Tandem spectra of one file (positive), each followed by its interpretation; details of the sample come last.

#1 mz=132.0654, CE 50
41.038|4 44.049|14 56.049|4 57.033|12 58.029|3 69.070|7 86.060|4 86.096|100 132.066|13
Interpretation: Peaks explained: 86.060 C4H8NO+, 57.033 C3H5O+, 44.049 C2H6N+. Composition C5H10NO3+; not identified further. Some main peaks are unassigned, so the spectrum may be mixed. The spectrum may be mixed. Retention 869 s.

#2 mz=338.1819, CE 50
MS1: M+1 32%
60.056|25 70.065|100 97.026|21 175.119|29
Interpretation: Tentatively Arginyltyrosine, N=C(N)NCCCC(N)C(=O)NC(Cc1ccc(O)cc1)C(=O)O or a related isomer (C15H23N5O4, [M+H]+). Class: Carboxylic acids and derivatives. Retention 865 s.
Structure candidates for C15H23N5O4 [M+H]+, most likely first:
  Arginyltyrosine, N=C(N)NCCCC(N)C(=O)NC(Cc1ccc(O)cc1)C(=O)O: 0.22
  Kyotorphin, N=C(N)NCCCC(NC(=O)C(N)Cc1ccc(O)cc1)C(=O)O: 0.03
  not listed: 0.75

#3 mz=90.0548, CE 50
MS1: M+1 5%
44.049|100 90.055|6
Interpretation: Mass differences fit CH2O2 to 44.049. Tentatively Alanine, CC(N)C(=O)O (C3H7NO2, [M+H]+). Class: Carboxylic acids and derivatives. Retention 868 s.
Structure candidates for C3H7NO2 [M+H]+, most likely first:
  Alanine, CC(N)C(=O)O: 0.51
  Sarcosine, CNCC(=O)O: 0.13
  not listed: 0.36

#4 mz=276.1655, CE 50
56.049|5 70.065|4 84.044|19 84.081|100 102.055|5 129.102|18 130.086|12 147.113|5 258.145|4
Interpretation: Ion C10H22N5O4+, likely [M+H]+ of C10H21N5O4; structure open. Class: Carboxylic acids and derivatives. A better scan would help confirm this. The spectrum may be mixed. Retention 866 s.

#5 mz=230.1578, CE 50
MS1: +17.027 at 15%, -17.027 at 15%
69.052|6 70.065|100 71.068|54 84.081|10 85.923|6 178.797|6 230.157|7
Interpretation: Composition C11H21N2O3+; not identified further. The selected precursor is its M+1 isotope peak. Retention 866 s.

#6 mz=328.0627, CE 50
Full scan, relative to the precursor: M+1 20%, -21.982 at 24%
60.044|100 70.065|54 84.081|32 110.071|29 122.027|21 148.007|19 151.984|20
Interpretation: Ion C9H18N3O6S2+, likely [M+H]+ of C9H17N3O6S2; structure open. Class: Carboxylic acids and derivatives. A better scan would help confirm this. Retention 868 s.
Structure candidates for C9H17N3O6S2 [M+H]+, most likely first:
  NC(CSSCC(NC(=O)C(N)CO)C(=O)O)C(=O)O (in silico): 0.15
  NC(CSSC(C(=O)C(N)CO)C(N)C(=O)O)C(=O)O: 0.03
  NC(CSSCC(N)C(=O)NC(CO)C(=O)O)C(=O)O (in silico): 0.03
  not listed: 0.79

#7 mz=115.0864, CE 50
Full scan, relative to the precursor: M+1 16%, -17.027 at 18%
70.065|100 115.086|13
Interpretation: Mass differences fit CH3NO to 70.065. Composition C5H11N2O+; not identified further. Class: Carboxylic acids and derivatives. Retention 869 s.
Structure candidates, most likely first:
  Ornithine, NCCCC(N)C(=O)O as [M+H-H2O]+: 0.30
  prolinamide, NC(=O)C1CCCN1 as [M+H]+: 0.09
  3-aminopiperidin-2-one, NC1CCCNC1=O as [M+H]+: 0.04
  not listed: 0.57

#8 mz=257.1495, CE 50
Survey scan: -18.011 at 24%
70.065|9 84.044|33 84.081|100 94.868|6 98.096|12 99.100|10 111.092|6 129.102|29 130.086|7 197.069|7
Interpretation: Ion C12H21N2O4+, likely [M+H]+ of C12H20N2O4; structure open. Class: Carboxylic acids and derivatives. A better scan would help confirm this. Retention 866 s.
Structure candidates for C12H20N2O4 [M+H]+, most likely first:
  CCC(C)C(NC(=O)CN1CCCC1=O)C(=O)O: 0.09
  CC(C)CC(NC(=O)C1CCCN1C=O)C(=O)O (in silico): 0.05
  CCC(C)C(NC(=O)C1CCCN1C=O)C(=O)O (in silico): 0.05
  CC(C)CC(NC(=O)CN1CCCC1=O)C(=O)O: 0.03
  not listed: 0.78

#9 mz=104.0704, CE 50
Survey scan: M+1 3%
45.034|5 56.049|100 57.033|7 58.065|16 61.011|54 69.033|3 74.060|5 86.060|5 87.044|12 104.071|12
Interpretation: Mass differences fit NH3 to 87.044, CH2O2 to 58.065. Ion C4H10NO2+, likely [M+H]+ of C4H9NO2; structure open. Retention 868 s.
Structure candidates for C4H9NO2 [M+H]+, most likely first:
  (3-aminooxetan-3-yl)methanol, NC1(CO)COC1: 0.11
  not listed: 0.89

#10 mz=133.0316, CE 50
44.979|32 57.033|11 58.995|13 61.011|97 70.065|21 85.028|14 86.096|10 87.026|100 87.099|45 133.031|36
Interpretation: Mass differences fit CH2O2 to 87.026. Low-mass fragments fit 85.028 C4H5O2+, 57.033 C3H5O+. The spectrum may be mixed. Retention 866 s.

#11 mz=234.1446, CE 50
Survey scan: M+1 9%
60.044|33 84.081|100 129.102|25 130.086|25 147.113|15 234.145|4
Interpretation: Fragments: 84.081 C5H10N+, 60.044 C2H6NO+. [M+H]+ of C9H19N3O4; probably Seryl-lysine, NCCCCC(NC(=O)C(N)CO)C(=O)O or a near isomer. Class: Carboxylic acids and derivatives. Retention 866 s.
Structure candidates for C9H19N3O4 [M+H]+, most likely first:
  Seryl-lysine, NCCCCC(NC(=O)C(N)CO)C(=O)O: 0.78
  not listed: 0.22

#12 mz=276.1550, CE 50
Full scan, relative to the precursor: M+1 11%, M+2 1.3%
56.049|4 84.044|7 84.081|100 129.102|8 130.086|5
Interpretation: Fragment formulas: 130.086 C6H12NO2+, 129.102 C6H13N2O+, 84.081 C5H10N+, 84.044 C4H6NO+, 56.049 C3H6N+. Tentatively lysylglutamic acid, NCCCCC(N)C(=O)NC(CCC(=O)O)C(=O)O or a related isomer (C11H21N3O5, [M+H]+). Class: Carboxylic acids and derivatives. Retention 867 s.
Structure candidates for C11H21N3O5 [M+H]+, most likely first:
  lysylglutamic acid, NCCCCC(N)C(=O)NC(CCC(=O)O)C(=O)O: 0.54
  gamma-Glutamyllysine, NCCCCC(NC(=O)CCC(N)C(=O)O)C(=O)O: 0.03
  not listed: 0.43

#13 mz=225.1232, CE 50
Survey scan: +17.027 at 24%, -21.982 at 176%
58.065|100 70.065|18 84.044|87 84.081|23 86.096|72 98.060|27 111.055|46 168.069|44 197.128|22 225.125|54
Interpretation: Mass differences fit CO to 197.128. Low-mass fragments fit 111.055 C5H7N2O+, 98.060 C5H8NO+, 86.096 C5H12N+, 84.081 C5H10N+, 84.044 C4H6NO+, 70.065 C4H8N+, 58.065 C3H8N+. Often a marker: 86.096 (leucine or isoleucine immonium), 84.081 (lysine or pipecolate immonium), 84.044 (glutamate or glutamine fragment); isomers are possible. Retention 866 s.

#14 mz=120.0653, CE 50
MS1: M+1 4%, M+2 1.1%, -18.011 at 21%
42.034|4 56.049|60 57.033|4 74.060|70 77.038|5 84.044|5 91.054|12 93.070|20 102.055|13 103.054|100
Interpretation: Mass differences fit H2O to 102.055, CH2O2 to 74.060, CH2O2 + H2O to 56.049. Assigned ions: 102.055 C4H8NO2+, 84.044 C4H6NO+, 74.060 C3H8NO+, 57.033 C3H5O+, 56.049 C3H6N+. Composition C4H10NO3+; not identified further. Class: Carboxylic acids and derivatives. Retention 865 s.

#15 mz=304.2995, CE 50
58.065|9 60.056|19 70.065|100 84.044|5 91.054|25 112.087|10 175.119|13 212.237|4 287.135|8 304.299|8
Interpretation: Peaks explained: 212.237 C14H30N+, 91.054 C7H7+, 70.065 C4H8N+, 58.065 C3H8N+. Tentatively Benzododecinium, CCCCCCCCCCCC[N+](C)(C)Cc1ccccc1 or a related isomer (C21H38N, [M]+). The spectrum may be mixed. Retention 868 s.
Structure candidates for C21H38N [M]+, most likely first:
  Benzododecinium, CCCCCCCCCCCC[N+](C)(C)Cc1ccccc1: 0.68
  not listed: 0.32

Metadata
Organism or sample type: Escherichia coli
Acquired on: Thermo Orbitrap Exploris 240
Strain: clinical isolate
Treatment: untreated growth control
Material: culture supernatant
Time: 0 h
Study: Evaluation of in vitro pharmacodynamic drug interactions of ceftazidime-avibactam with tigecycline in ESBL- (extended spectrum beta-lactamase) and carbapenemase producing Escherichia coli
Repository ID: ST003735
